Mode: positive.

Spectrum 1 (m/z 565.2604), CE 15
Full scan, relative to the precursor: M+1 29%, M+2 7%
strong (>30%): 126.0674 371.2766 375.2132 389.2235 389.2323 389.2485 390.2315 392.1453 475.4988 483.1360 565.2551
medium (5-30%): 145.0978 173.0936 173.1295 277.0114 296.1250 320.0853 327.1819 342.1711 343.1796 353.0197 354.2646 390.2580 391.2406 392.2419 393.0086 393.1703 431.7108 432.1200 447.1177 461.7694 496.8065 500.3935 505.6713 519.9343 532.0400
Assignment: Losses from the precursor: C6H8O6 to 389.2323. No formula scored well. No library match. Retention time: 5.9 min.

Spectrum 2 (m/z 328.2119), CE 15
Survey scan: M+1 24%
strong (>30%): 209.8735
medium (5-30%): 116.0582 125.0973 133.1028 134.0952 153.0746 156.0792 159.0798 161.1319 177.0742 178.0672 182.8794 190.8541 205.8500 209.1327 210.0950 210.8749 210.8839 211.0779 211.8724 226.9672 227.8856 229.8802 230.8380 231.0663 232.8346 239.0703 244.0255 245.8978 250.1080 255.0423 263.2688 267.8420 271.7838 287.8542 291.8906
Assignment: Ion formula probably C17H30NO5+. Another ion of the same compound would help confirm this. Some main peaks are unassigned, so the spectrum may be mixed. Retention time: 5.8 min.

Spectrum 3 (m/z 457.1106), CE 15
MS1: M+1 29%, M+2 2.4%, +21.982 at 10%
strong (>30%): 105.0699 [C8H9+] 118.0625 128.0647 158.0192 173.0605 [C11H9O2+] 175.9954 182.0379 189.0737 [C6H14NaO5+] 202.0116 203.1053 215.0007 223.1142 229.1178 244.0956 261.9203 263.0390 267.7206 276.1173 279.1878 280.2015 281.1696 281.8643 282.0519 283.0958 283.1557 297.0976 [C14H17O7+ (loss of C7H5NaO3)] 299.1376 326.1154 356.7764 362.0373 362.1081 372.0116 377.0522 [C17H13O10+ (loss of C4H9Na)] 378.0821 439.1841 457.1081 [precursor]
Assignment: Ion formula probably C21H22NaO10+. Retention time: 5.8 min.

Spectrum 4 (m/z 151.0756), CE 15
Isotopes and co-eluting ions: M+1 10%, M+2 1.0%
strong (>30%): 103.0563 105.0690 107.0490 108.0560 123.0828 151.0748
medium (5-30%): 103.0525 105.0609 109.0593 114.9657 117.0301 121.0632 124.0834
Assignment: The ion is C9H11O2+. A better scan would help confirm this. Retention time: 5.6 min.

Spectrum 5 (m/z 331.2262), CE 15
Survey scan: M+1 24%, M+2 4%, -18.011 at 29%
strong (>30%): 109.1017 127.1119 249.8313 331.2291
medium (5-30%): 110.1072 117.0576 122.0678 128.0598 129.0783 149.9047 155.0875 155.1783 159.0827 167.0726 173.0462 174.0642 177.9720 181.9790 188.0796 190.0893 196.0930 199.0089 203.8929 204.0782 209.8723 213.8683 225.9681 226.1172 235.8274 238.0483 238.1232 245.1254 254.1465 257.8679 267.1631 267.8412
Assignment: Ion formula probably C21H31O3+. A better scan would help confirm this. Some main peaks are unassigned, so the spectrum may be mixed. Retention time: 5.9 min.

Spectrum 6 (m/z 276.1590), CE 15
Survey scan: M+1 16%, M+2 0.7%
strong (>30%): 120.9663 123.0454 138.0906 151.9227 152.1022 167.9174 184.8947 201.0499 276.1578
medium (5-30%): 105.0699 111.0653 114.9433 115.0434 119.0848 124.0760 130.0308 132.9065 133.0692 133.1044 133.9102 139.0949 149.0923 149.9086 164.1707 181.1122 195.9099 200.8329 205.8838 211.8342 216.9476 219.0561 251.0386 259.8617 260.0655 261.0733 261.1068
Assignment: Ion formula probably C16H22NO3+. Some main peaks are unassigned, so the spectrum may be mixed. Retention time: 5.8 min.

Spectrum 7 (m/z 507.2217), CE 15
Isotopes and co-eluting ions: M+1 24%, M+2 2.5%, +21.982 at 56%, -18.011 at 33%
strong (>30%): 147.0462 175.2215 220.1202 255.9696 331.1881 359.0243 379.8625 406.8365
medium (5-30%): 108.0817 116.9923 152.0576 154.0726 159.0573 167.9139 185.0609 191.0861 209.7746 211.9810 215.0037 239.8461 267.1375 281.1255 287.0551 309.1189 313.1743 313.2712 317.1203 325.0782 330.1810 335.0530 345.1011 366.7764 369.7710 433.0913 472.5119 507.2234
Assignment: Ion formula probably C26H35O10+. Another ion of the same compound would help confirm this. Some main peaks are unassigned, so the spectrum may be mixed. Retention time: 5.6 min.

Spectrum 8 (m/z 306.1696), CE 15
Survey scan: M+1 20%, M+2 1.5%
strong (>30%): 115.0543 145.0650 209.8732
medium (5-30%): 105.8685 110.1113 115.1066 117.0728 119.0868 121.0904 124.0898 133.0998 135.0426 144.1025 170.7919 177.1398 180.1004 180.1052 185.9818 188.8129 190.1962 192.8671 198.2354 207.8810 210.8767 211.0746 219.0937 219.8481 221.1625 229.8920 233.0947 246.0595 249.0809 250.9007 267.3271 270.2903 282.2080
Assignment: Ion formula probably C17H24NO4+. Some main peaks are unassigned, so the spectrum may be mixed. Retention time: 5.9 min.

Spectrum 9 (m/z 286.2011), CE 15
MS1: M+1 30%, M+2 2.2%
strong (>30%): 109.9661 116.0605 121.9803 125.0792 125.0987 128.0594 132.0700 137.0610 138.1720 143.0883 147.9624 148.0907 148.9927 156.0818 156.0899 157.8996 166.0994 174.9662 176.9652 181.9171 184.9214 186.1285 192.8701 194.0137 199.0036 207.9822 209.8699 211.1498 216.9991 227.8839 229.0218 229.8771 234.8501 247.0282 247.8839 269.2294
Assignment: Ion formula probably C15H28NO4+. A better scan would help confirm this. Some main peaks are unassigned, so the spectrum may be mixed. Retention time: 5.7 min.

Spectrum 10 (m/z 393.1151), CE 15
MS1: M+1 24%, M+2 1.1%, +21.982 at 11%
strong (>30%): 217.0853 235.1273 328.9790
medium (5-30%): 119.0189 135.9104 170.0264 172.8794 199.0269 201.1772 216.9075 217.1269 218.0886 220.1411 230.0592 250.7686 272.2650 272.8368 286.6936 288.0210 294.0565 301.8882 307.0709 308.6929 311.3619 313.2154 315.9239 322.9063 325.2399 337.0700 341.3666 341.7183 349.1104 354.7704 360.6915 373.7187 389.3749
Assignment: Losses from the precursor: C6H8O6 to 217.0853. No formula scored well. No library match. Retention time: 5.7 min.

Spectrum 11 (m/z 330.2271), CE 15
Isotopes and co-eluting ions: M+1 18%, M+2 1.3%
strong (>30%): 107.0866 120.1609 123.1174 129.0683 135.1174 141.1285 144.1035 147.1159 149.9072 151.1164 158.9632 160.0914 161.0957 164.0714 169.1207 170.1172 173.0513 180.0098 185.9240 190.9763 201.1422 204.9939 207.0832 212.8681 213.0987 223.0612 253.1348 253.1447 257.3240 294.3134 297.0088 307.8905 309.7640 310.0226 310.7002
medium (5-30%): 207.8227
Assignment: Ion formula probably C17H32NO5+. Some main peaks are unassigned, so the spectrum may be mixed. Retention time: 5.6 min.

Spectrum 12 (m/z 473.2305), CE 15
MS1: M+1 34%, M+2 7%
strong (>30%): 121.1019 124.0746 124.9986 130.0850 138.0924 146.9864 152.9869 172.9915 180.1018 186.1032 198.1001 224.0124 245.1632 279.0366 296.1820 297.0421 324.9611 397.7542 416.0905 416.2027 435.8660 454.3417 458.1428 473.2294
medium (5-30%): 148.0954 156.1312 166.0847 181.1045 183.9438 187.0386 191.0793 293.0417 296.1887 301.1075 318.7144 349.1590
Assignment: Low-mass fragments fit 138.0924 C8H12NO+, 121.1019 C9H13+. No formula scored well. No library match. Retention time: 5.8 min.

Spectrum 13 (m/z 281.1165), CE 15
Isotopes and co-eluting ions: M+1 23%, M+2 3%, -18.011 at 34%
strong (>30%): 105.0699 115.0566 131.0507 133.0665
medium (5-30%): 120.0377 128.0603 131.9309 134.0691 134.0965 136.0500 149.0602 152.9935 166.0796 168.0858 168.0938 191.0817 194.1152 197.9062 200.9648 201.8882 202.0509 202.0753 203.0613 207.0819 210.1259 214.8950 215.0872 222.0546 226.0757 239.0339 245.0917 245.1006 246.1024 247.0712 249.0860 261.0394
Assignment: Ion formula probably C18H17O3+. Some main peaks are unassigned, so the spectrum may be mixed. Retention time: 5.5 min.

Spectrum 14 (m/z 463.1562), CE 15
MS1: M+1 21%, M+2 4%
strong (>30%): 287.1247 [C15H20NaO4+ (loss of C6H8O6)] 463.1568 [precursor]
medium (5-30%): 288.1293
Assignment: Ion formula probably C21H28NaO10+. A better scan would help confirm this. Retention time: 5.5 min.

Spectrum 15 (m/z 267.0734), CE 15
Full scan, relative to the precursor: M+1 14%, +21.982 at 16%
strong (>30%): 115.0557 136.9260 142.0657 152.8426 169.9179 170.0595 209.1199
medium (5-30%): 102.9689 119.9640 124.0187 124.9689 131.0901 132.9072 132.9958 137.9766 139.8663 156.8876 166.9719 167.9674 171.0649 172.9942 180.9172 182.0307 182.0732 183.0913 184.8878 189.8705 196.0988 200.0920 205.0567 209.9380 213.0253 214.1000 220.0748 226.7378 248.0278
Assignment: Ion formula probably C13H12N2NaO3+. A better scan would help confirm this. Some main peaks are unassigned, so the spectrum may be mixed. Retention time: 5.6 min.

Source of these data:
MS platform: Waters SYNAPT G2-S
